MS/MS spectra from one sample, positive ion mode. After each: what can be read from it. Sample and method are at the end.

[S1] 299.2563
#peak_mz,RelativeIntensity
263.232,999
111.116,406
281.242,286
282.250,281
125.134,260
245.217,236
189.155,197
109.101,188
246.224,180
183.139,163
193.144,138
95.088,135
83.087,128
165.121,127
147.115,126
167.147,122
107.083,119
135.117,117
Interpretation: Composition C18H35O3+; not identified further. RT 6.8 min.

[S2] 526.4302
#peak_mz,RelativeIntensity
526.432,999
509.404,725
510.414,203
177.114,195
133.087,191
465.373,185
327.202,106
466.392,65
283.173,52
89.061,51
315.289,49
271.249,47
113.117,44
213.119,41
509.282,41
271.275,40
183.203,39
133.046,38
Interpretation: Ion C27H60NO8+, likely [M+NH4]+ of C27H56O8; structure open. Class: Organooxygen compounds. This scan alone may not settle the call. Confidence 0.83. RT 6.7 min.
Possible structures for C27H56O8 [M+NH4]+ (probability): CCCCCCCCCCCCCOCCOCCOCCOCCOCCOCCOCCO, p=0.18; CC(C)CCCCCCCCCCOCCOCCOCCOCCOCCOCCOCCO, p=0.13; none of these, p=0.69
Assigned peaks: m/z 526.432 C27H60NO8+ precursor; m/z 509.404 C27H57O8+; m/z 327.202 C14H31O8+; m/z 283.173 C12H27O7+

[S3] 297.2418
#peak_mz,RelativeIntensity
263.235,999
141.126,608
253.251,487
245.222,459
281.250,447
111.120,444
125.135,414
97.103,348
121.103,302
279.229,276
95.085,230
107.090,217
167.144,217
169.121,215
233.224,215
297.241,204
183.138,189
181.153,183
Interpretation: Composition C18H33O3+; not identified further. This scan alone may not settle the call. RT 6.7 min.

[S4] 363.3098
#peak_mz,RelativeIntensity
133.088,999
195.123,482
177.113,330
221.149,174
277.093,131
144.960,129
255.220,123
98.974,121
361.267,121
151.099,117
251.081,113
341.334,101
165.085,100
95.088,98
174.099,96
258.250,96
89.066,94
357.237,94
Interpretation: Best ion formula, uncertain: C20H43O5+. Much of the strong signal is not assigned to this ion. RT 6.7 min.

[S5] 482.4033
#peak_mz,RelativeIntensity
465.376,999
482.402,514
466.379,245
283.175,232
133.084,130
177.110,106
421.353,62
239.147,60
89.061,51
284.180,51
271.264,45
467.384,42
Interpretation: Best ion formula, uncertain: C25H56NO7+. Another ion of the same compound would help confirm this. Confidence 0.79. RT 6.8 min.
Assigned peaks: m/z 482.402 C25H56NO7+ precursor; m/z 465.376 C25H53O7+; m/z 421.353 C23H49O6+; m/z 283.175 C12H27O7+; m/z 239.147 C10H23O6+

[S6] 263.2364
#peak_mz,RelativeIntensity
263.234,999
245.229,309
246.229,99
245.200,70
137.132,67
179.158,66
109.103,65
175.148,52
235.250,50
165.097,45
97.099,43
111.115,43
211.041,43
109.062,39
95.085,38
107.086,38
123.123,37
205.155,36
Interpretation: Composition C18H31O+; not identified further. RT 6.8 min.

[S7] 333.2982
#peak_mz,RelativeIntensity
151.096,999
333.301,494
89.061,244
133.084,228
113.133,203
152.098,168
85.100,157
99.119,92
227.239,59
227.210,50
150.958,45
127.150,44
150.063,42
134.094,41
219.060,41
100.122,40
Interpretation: Tentatively 2-[2-(2-tridecoxyethoxy)ethoxy]ethanol, CCCCCCCCCCCCCOCCOCCOCCO or a related isomer (C19H40O4, [M+H]+). Confidence 0.51. RT 6.7 min.
Possible structures for C19H40O4 [M+H]+ (probability): 2-[2-(2-tridecoxyethoxy)ethoxy]ethanol, CCCCCCCCCCCCCOCCOCCOCCO, p=0.41; none of these, p=0.59
Assigned peaks: m/z 333.301 C19H41O4+ precursor; m/z 227.239 C15H31O+; m/z 151.096 C6H15O4+; m/z 127.150 C9H19+; m/z 113.133 C8H17+; m/z 85.100 C6H13+

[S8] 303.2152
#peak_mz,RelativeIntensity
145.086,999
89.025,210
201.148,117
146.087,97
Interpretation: Likely dibutyl 2-butoxybutanedioate, CCCCOC(=O)CC(OCCCC)C(=O)OCCCC (C16H30O5, [M+H]+). Confidence 0.71. RT 6.7 min.
Possible structures for C16H30O5 [M+H]+ (probability): dibutyl 2-butoxybutanedioate, CCCCOC(=O)CC(OCCCC)C(=O)OCCCC, p=0.71; bis(2-methylpropyl) 2-(2-methylpropoxy)butanedioate, CC(C)COC(=O)CC(OCC(C)C)C(=O)OCC(C)C, p=0.03; none of these, p=0.26
Assigned peaks: m/z 201.148 C11H21O3+; m/z 145.086 C7H13O3+; m/z 89.025 C3H5O3+

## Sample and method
Source: Homo sapiens
Instrument: maXis
Preparation in this study: Swabs extracted with 80% methanol containing sulfamethazine, sonicated, incubated, lyophilised; reverse-phase C18 LC-MS/MS on a maXis II QTOF, positive electrospray.
Study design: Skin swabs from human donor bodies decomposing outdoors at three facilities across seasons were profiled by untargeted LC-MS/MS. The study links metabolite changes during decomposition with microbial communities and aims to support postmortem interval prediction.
Clinical group: deceased
Material: skin swab
Treatment: decomposition of donor body outdoors
Method: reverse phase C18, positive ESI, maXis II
Extract: 80% methanol
Title: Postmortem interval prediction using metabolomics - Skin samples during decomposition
